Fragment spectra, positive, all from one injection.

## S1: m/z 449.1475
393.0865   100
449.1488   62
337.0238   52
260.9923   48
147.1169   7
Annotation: Precursor loses C4H8 to 393.0865. Fragments with one fitting formula: 147.1169 C11H15+. Candidate ion formulas, none certain: C19H31O8P2+, score 0.42. RT = 12.2 min

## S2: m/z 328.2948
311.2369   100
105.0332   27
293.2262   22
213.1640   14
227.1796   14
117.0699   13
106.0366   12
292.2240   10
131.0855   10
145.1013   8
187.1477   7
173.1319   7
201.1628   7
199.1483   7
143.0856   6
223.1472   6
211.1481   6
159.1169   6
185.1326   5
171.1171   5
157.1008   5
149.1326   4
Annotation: Ion formula probably C18H38N3O2+. This scan alone may not settle the call. RT = 12.2 min

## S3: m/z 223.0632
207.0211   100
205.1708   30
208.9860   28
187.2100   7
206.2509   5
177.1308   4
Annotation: Reads as siloxane background ion. This scan alone may not settle the call. RT = 12.3 min

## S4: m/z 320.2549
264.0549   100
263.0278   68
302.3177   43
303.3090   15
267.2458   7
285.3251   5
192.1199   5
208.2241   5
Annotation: Ion formula probably C18H35NNaO2+. Another ion of the same compound would help confirm this. Some main peaks are unassigned, so the spectrum may be mixed. RT = 12.3 min

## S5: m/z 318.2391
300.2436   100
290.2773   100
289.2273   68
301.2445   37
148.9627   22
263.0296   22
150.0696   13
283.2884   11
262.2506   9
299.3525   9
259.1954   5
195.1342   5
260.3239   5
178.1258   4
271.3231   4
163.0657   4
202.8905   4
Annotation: Ion formula C18H33NNaO2+; adduct and structure open. Another ion of the same compound would help confirm this. Some main peaks are unassigned, so the spectrum may be mixed. RT = 12.3 min

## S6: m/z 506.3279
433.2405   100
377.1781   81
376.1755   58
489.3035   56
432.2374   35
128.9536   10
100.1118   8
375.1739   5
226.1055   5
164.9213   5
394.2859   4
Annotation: Precursor loses NH3 to 489.3035. Fragments with one fitting formula: 100.1118 C6H14N+. RT = 12.4 min

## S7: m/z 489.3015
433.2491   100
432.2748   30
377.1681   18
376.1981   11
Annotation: Ion formula probably C29H44O4P+. The selected precursor is its M+2 isotope peak. RT = 12.6 min

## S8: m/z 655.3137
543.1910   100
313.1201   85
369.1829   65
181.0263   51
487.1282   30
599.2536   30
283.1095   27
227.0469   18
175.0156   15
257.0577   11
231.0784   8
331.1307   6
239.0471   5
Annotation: Precursor loses C4H8 to 599.2536. Candidate ion formulas, none certain: C40H44N2NaO5+, score 0.15. RT = 12.6 min

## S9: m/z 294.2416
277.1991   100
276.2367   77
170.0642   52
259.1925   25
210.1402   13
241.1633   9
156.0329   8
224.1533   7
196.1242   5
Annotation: Ion formula probably C18H32NO2+. This scan alone may not settle the call. Some main peaks are unassigned, so the spectrum may be mixed. RT = 12.7 min

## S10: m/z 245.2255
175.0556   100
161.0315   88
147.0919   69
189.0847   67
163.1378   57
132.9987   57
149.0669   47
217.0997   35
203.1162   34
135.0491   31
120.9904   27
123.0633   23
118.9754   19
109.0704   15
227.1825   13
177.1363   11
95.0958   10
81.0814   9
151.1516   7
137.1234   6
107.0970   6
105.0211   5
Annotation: Ion formula C18H29+; adduct and structure open. This scan alone may not settle the call. Some main peaks are unassigned, so the spectrum may be mixed. RT = 12.7 min

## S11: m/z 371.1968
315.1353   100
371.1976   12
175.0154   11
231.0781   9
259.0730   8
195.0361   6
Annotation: Precursor loses C4H8 to 315.1353. Candidate ion formulas, none certain: C19H32O5P+, score 0.42. RT = 12.7 min

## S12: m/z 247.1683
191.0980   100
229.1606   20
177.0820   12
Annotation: Ion formula C16H23O2+; adduct and structure open. This scan alone may not settle the call. Some main peaks are unassigned, so the spectrum may be mixed. RT = 12.7 min

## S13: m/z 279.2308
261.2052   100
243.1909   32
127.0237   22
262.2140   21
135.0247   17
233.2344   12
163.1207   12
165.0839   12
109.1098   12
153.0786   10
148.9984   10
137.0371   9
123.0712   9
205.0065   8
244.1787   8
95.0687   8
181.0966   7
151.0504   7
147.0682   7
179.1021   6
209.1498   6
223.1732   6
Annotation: Ion formula C18H31O2+; adduct and structure open. This scan alone may not settle the call. Some main peaks are unassigned, so the spectrum may be mixed. RT = 12.8 min

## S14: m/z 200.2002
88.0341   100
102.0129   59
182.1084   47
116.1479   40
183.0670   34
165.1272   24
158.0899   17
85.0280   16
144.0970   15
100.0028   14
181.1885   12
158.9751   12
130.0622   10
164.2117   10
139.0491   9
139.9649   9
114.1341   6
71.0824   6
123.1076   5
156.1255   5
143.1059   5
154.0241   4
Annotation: Ion formula probably C12H26NO+. Some main peaks are unassigned, so the spectrum may be mixed. RT = 12.8 min

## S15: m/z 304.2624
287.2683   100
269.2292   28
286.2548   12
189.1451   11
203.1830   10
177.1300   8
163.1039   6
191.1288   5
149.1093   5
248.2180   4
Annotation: Ion formula probably C20H34NO+. Some main peaks are unassigned, so the spectrum may be mixed. RT = 12.8 min

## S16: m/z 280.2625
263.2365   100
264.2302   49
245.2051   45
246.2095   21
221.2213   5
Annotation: Ion formula C18H34NO+; adduct and structure open. RT = 13.0 min

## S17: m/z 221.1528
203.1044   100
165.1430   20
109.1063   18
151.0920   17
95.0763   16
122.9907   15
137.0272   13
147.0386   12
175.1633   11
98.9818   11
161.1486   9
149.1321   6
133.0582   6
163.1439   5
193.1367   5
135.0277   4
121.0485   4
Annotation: Ion formula C14H21O2+; adduct and structure open. This scan alone may not settle the call. Some main peaks are unassigned, so the spectrum may be mixed. RT = 13.1 min

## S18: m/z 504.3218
375.1720   100 [C21H28O4P+ (loss of C8H19N)]
431.2342   66 [C25H36O4P+ (loss of C4H11N)]
487.2972   19 [C29H44O4P+ (loss of NH3)]
319.1092   6 [C17H20O4P+ (loss of C12H27N)]
Annotation: Ion formula probably C29H47NO4P+. RT = 13.1 min.
Ranked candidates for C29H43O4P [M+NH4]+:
  0.47 CC(C)(C)c1cc2c(c(C(C)(C)C)c1)OP(=O)(O)Oc1c(cc(C(C)(C)C)cc1C(C)(C)C)C2
  0.53 something else

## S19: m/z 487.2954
375.1720   100 [C21H28O4P+ (loss of C8H16)]
319.1093   19 [C17H20O4P+ (loss of C12H24)]
431.2343   14 [C25H36O4P+ (loss of C4H8)]
Annotation: Tentatively CC(C)(C)c1cc2c(c(C(C)(C)C)c1)OP(=O)(O)Oc1c(cc(C(C)(C)C)cc1C(C)(C)C)C2 (C29H43O4P, [M+H]+). Class: Organic phosphoric acids and derivatives. RT = 13.1 min.
Ranked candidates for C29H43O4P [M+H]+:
  0.54 CC(C)(C)c1cc2c(c(C(C)(C)C)c1)OP(=O)(O)Oc1c(cc(C(C)(C)C)cc1C(C)(C)C)C2
  0.04 CC(C)(C)c1ccc2c(C(C)(C)C)c1Cc1c(C(C)(C)C)ccc(c1C(C)(C)C)OP(=O)(O)O2
  0.04 COP1(=O)Oc2c(cc(C(C)(C)C)cc2C(C)(C)C)-c2cc(C(C)(C)C)cc(C(C)(C)C)c2O1
  0.04 CC(C)(C)c1cc2c(c(C(C)(C)C)c1)Cc1c(cc(C(C)(C)C)cc1C(C)(C)C)OP(=O)(O)O2
  0.34 something else

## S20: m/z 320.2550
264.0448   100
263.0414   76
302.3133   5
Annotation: Ion formula probably C18H35NNaO2+. Another ion of the same compound would help confirm this. Some main peaks are unassigned, so the spectrum may be mixed. RT = 13.4 min

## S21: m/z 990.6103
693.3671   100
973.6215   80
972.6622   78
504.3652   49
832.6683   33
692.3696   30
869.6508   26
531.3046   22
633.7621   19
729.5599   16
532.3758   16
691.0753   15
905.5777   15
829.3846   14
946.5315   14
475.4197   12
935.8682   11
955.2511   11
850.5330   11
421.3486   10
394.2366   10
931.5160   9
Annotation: Ion formula probably C58H90NO8P2+. Another ion of the same compound would help confirm this. RT = 13.5 min

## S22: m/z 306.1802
306.1812   100 [precursor]
222.1240   22 [C11H16N3O2+ (loss of C5H8O)]
223.1080   9 [C11H15N2O3+ (loss of C5H9N)]
288.2323   3
139.0505   1 [C6H7N2O2+ (loss of C10H17NO)]
Annotation: Likely formula C16H23N3O3 ([M+H]+, ion C16H24N3O3+). RT = 13.6 min

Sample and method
Species: Homo sapiens
Acquired on: LTQ Orbitrap Velos
Study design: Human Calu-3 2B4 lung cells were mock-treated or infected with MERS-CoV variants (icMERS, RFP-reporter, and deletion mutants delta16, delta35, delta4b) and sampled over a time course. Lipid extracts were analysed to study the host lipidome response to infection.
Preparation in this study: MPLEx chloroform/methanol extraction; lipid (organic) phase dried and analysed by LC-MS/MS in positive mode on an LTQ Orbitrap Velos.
Method: lipidomics, positive mode
Treatment: MERS-CoV expressing RFP infection
Time: 18 hours
Material: Calu-3 2B4 cells
Study: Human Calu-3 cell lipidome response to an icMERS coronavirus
